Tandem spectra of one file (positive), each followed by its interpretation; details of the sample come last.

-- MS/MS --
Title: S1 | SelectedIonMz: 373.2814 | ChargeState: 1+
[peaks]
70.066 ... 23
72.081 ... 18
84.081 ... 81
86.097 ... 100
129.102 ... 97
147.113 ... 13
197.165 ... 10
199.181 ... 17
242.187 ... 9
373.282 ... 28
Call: Tentatively Lys-Ile-Leu, CCC(C)C(NC(=O)C(N)CCCCN)C(=O)NC(CC(C)C)C(=O)O or a related isomer (C18H36N4O4, [M+H]+). (p = 0.52). tR 106 s.
Fragment ions: 70.066: C4H8N+; 72.081: C4H10N+; 84.081: C5H10N+; 86.097: C5H12N+; 147.113: C6H15N2O2+; 197.165: C11H21N2O+ (loss of C7H16N2O3); 199.181: C11H23N2O+ (loss of C7H14N2O3); 242.187: C12H24N3O2+ (loss of C6H13NO2); 373.282: C18H37N4O4+ precursor

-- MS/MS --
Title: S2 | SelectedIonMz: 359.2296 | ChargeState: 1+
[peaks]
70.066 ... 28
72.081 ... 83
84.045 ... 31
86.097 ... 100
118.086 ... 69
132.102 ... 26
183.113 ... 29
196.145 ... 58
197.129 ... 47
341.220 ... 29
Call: Tentatively Gln-Val-Leu, CC(C)CC(NC(=O)C(NC(=O)C(N)CCC(N)=O)C(C)C)C(=O)O or a related isomer (C16H30N4O5, [M+H]+). (p = 0.51). tR 108 s.
Candidates for C16H30N4O5 [M+H]+, with the chance of each: Gln-Val-Leu, CC(C)CC(NC(=O)C(NC(=O)C(N)CCC(N)=O)C(C)C)C(=O)O (0.17); Gln-Val-Ile, CCC(C)C(NC(=O)C(NC(=O)C(N)CCC(N)=O)C(C)C)C(=O)O (0.10); Gln-Leu-Val, CC(C)CC(NC(=O)C(N)CCC(N)=O)C(=O)NC(C(=O)O)C(C)C (0.05); something else (0.68)
Fragment ions: 70.066: C4H8N+; 72.081: C4H10N+; 84.045: C4H6NO+; 86.097: C5H12N+; 118.086: C5H12NO2+; 132.102: C6H14NO2+; 183.113: C9H15N2O2+ (loss of C7H16N2O3); 196.145: C10H18N3O+ (loss of C6H13NO4); 197.129: C10H17N2O2+ (loss of C6H14N2O3); 341.220: C16H29N4O4+ (loss of H2O)

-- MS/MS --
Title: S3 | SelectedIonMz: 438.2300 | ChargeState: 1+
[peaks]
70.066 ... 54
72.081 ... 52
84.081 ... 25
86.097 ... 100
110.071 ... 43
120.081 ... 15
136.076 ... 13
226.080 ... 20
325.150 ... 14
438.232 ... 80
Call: Low-mass fragments fit 136.076 C8H10NO+, 120.081 C8H10N+, 110.071 C5H8N3+, 86.097 C5H12N+, 84.081 C5H10N+, 72.081 C4H10N+, 70.066 C4H8N+. Possible markers: 120.081 (phenylalanine immonium), 110.071 (histidine immonium), 86.097 (leucine or isoleucine immonium). tR 110 s.

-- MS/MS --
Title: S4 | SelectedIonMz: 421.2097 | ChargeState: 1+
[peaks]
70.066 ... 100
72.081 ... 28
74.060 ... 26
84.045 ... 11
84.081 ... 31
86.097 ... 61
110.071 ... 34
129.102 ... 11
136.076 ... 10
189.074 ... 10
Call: Best ion formula, uncertain: C20H29N4O6+. This ion alone may not settle the call. (p = 0.75). tR 110 s.
Fragment ions: 70.066: C4H8N+; 72.081: C4H10N+; 74.060: C3H8NO+; 84.045: C4H6NO+; 84.081: C5H10N+; 86.097: C5H12N+; 110.071: C5H8N3+; 136.076: C8H10NO+

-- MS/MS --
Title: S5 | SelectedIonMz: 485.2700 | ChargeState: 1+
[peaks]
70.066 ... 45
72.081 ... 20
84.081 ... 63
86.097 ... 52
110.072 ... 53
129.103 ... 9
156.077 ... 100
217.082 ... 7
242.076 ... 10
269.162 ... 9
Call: Candidate ion formulas, none certain: C21H37N6O7+ 0.10. Low-mass fragments fit 156.077 C6H10N3O2+, 110.072 C5H8N3+, 86.097 C5H12N+, 84.081 C5H10N+, 72.081 C4H10N+, 70.066 C4H8N+. Possible markers: 110.072 (histidine immonium), 86.097 (leucine or isoleucine immonium), 84.081 (lysine or pipecolate immonium). tR 111 s.

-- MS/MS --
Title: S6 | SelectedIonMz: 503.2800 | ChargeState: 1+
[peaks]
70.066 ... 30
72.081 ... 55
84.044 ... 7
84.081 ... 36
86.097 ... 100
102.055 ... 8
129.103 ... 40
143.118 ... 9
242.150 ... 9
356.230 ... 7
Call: C21H39N6O8+; most likely C21H38N6O8 as [M+H]+. No structure assigned. A better scan would help confirm this. (p = 0.72). tR 111 s.
Candidates for C21H38N6O8 [M+H]+, with the chance of each: CC(NC(=O)C(N)CCC(N)=O)C(=O)NC(C(=O)NC(CO)C(=O)NC(C(=O)O)C(C)C)C(C)C (in silico) (0.16); something else (0.84)
Fragment ions: 70.066: C4H8N+; 72.081: C4H10N+; 84.044: C4H6NO+; 84.081: C5H10N+; 86.097: C5H12N+; 102.055: C4H8NO2+; 143.118: C7H15N2O+; 242.150: C11H20N3O3+

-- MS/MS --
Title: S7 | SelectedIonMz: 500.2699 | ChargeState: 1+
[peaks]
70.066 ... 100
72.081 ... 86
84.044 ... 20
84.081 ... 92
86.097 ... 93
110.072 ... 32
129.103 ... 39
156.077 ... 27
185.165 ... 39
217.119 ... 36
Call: Best ion formula, uncertain: C22H38N5O8+. The call may need more than this one scan. (p = 0.58). tR 112 s.
Fragment ions: 70.066: C4H8N+; 72.081: C4H10N+; 84.044: C4H6NO+; 84.081: C5H10N+; 86.097: C5H12N+; 110.072: C5H8N3+; 156.077: C6H10N3O2+; 185.165: C10H21N2O+; 217.119: C9H17N2O4+

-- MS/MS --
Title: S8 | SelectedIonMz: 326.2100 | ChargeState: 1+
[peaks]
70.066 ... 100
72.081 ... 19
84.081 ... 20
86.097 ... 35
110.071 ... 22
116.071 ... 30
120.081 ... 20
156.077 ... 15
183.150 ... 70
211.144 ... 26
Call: Candidate ion formulas, none certain: C13H32N3O4S+ 0.08. Low-mass fragments fit 120.081 C8H10N+, 116.071 C5H10NO2+, 110.071 C5H8N3+, 86.097 C5H12N+, 84.081 C5H10N+, 72.081 C4H10N+, 70.066 C4H8N+. Possible markers: 120.081 (phenylalanine immonium), 110.071 (histidine immonium), 86.097 (leucine or isoleucine immonium). tR 113 s.

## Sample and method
Source: Mus musculus
Mass spectrometer: Q Exactive
Study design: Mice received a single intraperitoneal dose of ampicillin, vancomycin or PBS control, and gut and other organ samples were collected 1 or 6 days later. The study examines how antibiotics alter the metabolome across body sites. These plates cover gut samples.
Extract: methanol-water (1:1)
Method: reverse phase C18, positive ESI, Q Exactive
Material: ileum
Title: ABX 3D Mouse Plates 1-16
Tags: 3DMouse
